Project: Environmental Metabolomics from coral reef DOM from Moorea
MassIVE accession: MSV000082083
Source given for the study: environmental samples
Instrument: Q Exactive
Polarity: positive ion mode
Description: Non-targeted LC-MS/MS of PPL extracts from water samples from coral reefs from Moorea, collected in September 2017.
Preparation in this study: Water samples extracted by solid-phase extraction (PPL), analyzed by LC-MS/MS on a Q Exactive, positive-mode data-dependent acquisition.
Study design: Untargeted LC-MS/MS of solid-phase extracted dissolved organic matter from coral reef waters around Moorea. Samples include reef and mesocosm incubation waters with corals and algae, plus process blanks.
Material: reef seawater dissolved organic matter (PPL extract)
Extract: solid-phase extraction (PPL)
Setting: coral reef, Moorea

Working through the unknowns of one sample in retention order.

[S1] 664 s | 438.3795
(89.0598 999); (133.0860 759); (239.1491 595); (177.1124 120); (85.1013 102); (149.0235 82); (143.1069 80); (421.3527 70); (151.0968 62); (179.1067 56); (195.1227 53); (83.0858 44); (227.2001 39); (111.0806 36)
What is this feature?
Low-mass fragments fit 151.0968 C6H15O4+, 143.1069 C8H15O2+, 133.0860 C6H13O3+, 89.0598 C4H9O2+, 85.1013 C6H13+. Possible markers: 133.0860 (polyethylene glycol unit), 89.0598 (polyethylene glycol unit).

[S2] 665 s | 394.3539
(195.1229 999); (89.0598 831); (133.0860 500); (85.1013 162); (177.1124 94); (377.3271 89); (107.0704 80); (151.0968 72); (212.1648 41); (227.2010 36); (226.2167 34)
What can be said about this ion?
Low-mass fragments fit 151.0968 C6H15O4+, 133.0860 C6H13O3+, 107.0704 C4H11O3+, 89.0598 C4H9O2+, 85.1013 C6H13+. Possible markers: 133.0860 (polyethylene glycol unit), 89.0598 (polyethylene glycol unit).

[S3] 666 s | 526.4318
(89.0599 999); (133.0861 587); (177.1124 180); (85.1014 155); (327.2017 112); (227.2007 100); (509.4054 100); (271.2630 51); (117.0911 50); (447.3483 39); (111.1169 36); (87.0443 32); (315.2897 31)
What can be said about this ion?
Low-mass fragments fit 133.0861 C6H13O3+, 89.0599 C4H9O2+, 85.1014 C6H13+. Possible markers: 133.0861 (polyethylene glycol unit), 89.0599 (polyethylene glycol unit).

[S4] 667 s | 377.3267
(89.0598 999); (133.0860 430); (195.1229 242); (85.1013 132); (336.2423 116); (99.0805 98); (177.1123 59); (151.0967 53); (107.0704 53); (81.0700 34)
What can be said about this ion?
Low-mass fragments fit 151.0967 C6H15O4+, 133.0860 C6H13O3+, 107.0704 C4H11O3+, 99.0805 C6H11O+, 89.0598 C4H9O2+, 85.1013 C6H13+. Possible markers: 133.0860 (polyethylene glycol unit), 89.0598 (polyethylene glycol unit).

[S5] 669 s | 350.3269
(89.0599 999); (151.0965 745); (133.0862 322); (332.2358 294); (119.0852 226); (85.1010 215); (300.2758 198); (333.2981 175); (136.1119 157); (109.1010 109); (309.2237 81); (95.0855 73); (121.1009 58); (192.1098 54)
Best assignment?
Low-mass fragments fit 151.0965 C6H15O4+, 136.1119 C9H14N+, 133.0862 C6H13O3+, 121.1009 C9H13+, 119.0852 C9H11+, 109.1010 C8H13+, 95.0855 C7H11+, 89.0599 C4H9O2+, 85.1010 C6H13+. Possible markers: 133.0862 (polyethylene glycol unit), 89.0599 (polyethylene glycol unit).

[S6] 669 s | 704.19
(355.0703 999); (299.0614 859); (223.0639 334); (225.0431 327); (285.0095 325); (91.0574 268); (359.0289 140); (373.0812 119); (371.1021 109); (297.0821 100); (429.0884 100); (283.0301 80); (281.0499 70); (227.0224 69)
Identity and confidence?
Reads as siloxane background ion. Estimated probability 0.95.

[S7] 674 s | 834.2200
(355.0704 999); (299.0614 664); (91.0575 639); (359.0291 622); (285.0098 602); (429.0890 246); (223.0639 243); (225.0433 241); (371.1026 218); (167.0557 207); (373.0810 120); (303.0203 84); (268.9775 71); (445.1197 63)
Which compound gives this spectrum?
Reads as siloxane background ion. Estimated probability 0.95.

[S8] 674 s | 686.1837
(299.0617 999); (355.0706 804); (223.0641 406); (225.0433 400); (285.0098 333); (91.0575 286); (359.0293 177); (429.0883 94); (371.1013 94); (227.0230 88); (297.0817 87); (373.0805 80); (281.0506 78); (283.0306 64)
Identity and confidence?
Reads as siloxane background ion. Estimated probability 0.95.

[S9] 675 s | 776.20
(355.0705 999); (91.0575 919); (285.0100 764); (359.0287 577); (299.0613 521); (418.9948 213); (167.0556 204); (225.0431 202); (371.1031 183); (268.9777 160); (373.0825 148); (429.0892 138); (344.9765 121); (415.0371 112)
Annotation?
Reads as siloxane background ion. Estimated probability 0.95.

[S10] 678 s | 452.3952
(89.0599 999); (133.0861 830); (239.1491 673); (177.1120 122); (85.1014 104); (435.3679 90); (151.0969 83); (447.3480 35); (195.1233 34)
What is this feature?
Low-mass fragments fit 151.0969 C6H15O4+, 133.0861 C6H13O3+, 89.0599 C4H9O2+, 85.1014 C6H13+. Possible markers: 133.0861 (polyethylene glycol unit), 89.0599 (polyethylene glycol unit).

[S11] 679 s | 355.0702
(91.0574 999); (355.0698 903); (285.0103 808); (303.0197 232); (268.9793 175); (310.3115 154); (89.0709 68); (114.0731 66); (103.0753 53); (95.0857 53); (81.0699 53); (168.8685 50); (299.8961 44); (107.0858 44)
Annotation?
Low-mass fragments fit 103.0753 C5H11O2+, 95.0857 C7H11+, 89.0709 C3H9N2O+, 81.0699 C6H9+.

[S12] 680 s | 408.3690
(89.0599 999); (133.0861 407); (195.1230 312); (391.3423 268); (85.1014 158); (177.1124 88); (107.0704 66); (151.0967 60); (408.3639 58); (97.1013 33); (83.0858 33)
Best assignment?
Low-mass fragments fit 151.0967 C6H15O4+, 133.0861 C6H13O3+, 107.0704 C4H11O3+, 89.0599 C4H9O2+, 85.1014 C6H13+. Possible markers: 133.0861 (polyethylene glycol unit), 89.0599 (polyethylene glycol unit).

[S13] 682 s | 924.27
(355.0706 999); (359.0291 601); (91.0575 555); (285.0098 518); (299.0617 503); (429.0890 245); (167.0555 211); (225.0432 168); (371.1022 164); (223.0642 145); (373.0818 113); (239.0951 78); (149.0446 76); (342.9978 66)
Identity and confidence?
Reads as siloxane background ion. Estimated probability 0.95.

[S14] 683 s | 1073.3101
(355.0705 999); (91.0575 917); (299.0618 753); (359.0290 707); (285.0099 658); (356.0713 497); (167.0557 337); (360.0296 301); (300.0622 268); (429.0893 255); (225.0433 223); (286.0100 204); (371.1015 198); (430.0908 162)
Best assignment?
Reads as siloxane background ion. Estimated probability 0.95.

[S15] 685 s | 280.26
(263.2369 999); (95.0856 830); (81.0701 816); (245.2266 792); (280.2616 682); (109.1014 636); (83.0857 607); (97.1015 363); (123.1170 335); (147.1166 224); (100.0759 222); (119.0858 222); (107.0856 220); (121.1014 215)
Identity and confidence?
Unknown.

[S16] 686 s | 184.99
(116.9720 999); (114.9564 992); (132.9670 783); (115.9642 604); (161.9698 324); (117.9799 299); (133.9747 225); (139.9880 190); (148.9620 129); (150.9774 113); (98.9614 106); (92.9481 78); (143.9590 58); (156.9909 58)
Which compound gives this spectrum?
Reads as inorganic or metal-containing ion. Estimated probability 0.80.

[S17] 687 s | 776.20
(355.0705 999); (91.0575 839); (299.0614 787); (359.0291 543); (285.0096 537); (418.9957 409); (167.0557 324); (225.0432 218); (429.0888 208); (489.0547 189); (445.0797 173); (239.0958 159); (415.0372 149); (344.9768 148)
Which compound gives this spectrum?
Reads as siloxane background ion. Estimated probability 0.95.

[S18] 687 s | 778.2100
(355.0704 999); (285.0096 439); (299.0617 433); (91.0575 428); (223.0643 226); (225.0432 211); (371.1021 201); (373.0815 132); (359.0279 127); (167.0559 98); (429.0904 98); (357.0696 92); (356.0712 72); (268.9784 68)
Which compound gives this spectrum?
Reads as siloxane background ion. Estimated probability 0.95.

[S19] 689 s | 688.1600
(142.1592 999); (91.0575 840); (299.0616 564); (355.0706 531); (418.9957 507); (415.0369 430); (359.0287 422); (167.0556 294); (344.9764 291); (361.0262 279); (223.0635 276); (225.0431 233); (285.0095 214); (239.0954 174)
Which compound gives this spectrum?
Reads as siloxane background ion. Estimated probability 0.95.

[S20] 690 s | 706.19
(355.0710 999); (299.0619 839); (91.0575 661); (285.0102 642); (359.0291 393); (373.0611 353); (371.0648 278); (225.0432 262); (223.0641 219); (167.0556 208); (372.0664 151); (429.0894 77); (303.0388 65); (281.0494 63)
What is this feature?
Reads as siloxane background ion. Estimated probability 0.95.

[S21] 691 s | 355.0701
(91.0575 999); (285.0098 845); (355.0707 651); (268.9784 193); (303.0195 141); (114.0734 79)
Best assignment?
Reads as siloxane background ion. Estimated probability 0.95.

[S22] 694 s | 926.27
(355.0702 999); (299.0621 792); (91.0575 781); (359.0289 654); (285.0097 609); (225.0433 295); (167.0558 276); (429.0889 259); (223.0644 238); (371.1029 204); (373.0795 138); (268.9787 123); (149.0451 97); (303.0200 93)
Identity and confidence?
Reads as siloxane background ion. Estimated probability 0.95.

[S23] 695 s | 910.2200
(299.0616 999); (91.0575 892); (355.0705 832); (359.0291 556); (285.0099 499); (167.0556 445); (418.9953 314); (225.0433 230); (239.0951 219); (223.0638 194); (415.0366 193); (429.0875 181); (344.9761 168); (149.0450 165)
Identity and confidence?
Reads as siloxane background ion. Estimated probability 0.95.

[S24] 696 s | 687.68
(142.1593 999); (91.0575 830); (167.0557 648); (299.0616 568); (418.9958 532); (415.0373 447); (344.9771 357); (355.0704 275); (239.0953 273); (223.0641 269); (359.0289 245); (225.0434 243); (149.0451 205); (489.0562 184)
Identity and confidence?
Reads as siloxane background ion. Estimated probability 0.95.

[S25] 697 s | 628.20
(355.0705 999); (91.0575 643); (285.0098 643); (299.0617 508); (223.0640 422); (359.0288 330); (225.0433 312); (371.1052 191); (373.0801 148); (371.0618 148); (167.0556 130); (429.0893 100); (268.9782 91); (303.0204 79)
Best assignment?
Reads as siloxane background ion. Estimated probability 0.95.

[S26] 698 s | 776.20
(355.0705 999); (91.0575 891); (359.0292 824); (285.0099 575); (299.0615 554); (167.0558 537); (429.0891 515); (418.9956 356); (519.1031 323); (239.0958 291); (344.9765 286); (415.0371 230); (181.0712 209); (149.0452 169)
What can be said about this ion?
Reads as siloxane background ion. Estimated probability 0.95.

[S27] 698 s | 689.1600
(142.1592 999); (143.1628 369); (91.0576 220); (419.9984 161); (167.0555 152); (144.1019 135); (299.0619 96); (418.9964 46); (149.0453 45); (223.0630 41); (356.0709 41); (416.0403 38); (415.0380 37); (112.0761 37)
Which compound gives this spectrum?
Low-mass fragments fit 144.1019 C7H14NO2+, 142.1592 C9H20N+.

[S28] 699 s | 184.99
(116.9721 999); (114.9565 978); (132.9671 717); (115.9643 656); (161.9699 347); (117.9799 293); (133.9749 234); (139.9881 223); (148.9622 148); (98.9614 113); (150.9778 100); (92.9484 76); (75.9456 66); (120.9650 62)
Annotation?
Reads as inorganic or metal-containing ion. Estimated probability 0.80.

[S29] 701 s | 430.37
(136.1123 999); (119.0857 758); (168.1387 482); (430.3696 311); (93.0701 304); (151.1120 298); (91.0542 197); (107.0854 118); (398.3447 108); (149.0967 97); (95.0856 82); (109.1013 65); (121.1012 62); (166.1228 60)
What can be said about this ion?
Low-mass fragments fit 168.1387 C10H18NO+, 166.1228 C10H16NO+, 151.1120 C10H15O+, 149.0967 C10H13O+, 136.1123 C9H14N+, 121.1012 C9H13+, 119.0857 C9H11+, 109.1013 C8H13+, 107.0854 C8H11+, 95.0856 C7H11+, 93.0701 C7H9+, 91.0542 C7H7+. Possible markers: 91.0542 (benzyl or tropylium).
